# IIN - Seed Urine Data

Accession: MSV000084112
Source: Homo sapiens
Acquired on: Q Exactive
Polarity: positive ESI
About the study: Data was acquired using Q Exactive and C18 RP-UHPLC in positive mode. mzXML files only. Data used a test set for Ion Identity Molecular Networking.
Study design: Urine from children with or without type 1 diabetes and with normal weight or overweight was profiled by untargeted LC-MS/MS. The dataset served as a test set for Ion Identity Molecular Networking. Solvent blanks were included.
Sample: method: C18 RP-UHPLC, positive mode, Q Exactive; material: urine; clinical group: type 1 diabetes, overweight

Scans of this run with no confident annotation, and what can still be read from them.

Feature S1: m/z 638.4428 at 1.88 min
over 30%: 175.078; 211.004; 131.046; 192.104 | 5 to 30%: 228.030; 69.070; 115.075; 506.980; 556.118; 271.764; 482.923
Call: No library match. Formula: undetermined. Low-mass fragments fit 115.075 C6H11O2+, 69.070 C5H9+.

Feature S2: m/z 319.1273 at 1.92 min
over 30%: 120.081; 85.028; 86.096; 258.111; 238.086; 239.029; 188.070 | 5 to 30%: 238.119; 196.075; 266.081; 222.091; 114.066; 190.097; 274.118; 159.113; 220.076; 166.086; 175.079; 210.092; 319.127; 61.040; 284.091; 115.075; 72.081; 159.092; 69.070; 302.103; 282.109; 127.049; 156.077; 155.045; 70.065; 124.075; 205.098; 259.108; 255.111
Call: Reads as calcium adduct ion (CaC13H24N2O3Na+).

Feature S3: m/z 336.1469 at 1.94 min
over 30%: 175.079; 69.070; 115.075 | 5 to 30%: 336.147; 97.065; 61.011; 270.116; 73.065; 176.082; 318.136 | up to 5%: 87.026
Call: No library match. Ranked ion formulas (unconfirmed): C14H26NO6S+ 0.59. If right, neutral C14H25NO6S, [M+H]+. Assuming C14H26NO6S+: peaks explained: 318.136 C14H24NO5S+, 270.116 C13H20NO3S+, 175.079 C8H15O2S+, 115.075 C6H11O2+, 97.065 C6H9O+, 87.026 C4H7S+, 73.065 C4H9O+, 69.070 C5H9+, 61.011 C2H5S+.

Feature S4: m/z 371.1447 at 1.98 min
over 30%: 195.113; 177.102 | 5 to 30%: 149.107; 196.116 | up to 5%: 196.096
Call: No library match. Ranked ion formulas (unconfirmed): C17H27N2O3S2+ 0.10. Neutral losses: C6H8O6 to 195.113. Low-mass fragments fit 149.107 C9H13N2+.

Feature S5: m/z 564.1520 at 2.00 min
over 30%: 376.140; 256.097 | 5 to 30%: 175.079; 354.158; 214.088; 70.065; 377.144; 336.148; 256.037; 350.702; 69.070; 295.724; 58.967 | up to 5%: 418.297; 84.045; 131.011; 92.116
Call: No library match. Formula: undetermined. Low-mass fragments fit 70.065 C4H8N+, 69.070 C5H9+.

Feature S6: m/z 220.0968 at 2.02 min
over 30%: 147.044 [C9H7O2+] | 5 to 30%: 61.040; 175.087; 194.092; 151.075 [C9H11O2+]; 102.091; 119.049 [C8H7O+]; 163.003; 132.969; 123.080 [C8H11O+]; 58.066 [C3H8N+]; 149.996; 123.117; 80.050 [C5H6N+]; 205.098 | up to 5%: 177.103; 148.047; 105.033 [C7H5O+]; 89.964; 105.070 [C8H9+]; 158.060 [C10H8NO+]; 121.065 [C8H9O+]; 81.070 [C6H9+]
Call: Tentative composition C12H14NO3+.

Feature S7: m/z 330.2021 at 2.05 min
over 30%: 253.118 [C12H17N2O4+]; 166.086 [C9H12NO2+]; 85.028 [C4H5O2+]; 128.070 [C6H10NO2+] | 5 to 30%: 153.102 [C8H13N2O+]; 96.044 [C5H6NO+]; 211.107 [C10H15N2O3+]; 271.128 [C12H19N2O5+]; 84.081 [C5H10N+]; 154.086 [C8H12NO2+]; 168.102 [C9H14NO2+]; 207.112; 197.128 [C10H17N2O2+]; 165.102 [C9H13N2O+]; 82.065 [C5H8N+]; 135.091 [C8H11N2+]; 120.081 [C8H10N+]; 253.143 [C14H21O4+]; 123.117 [C9H15+]; 239.138; 235.107 [C12H15N2O3+]; 254.121; 91.054 [C7H7+]; 124.076 [C7H10NO+]; 86.096 [C5H12N+]; 151.112 [C10H15O+]; 61.040; 203.059; 167.118 [C9H15N2O+]; 185.049; 60.081 [C3H10N+] | up to 5%: 227.070; 220.097 [C12H14NO3+]; 154.106; 114.066 [C4H8N3O+]
Call: Ion C15H28N3O5+, likely [M+H]+ of C15H27N3O5; structure open.

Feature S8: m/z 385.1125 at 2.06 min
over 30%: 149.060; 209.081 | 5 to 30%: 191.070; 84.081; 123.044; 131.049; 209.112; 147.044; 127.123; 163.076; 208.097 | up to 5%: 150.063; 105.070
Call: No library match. Formula: undetermined. Neutral losses: C6H8O6 to 209.081. Low-mass fragments fit 127.123 C7H15N2+, 123.044 C7H7O2+, 84.081 C5H10N+.
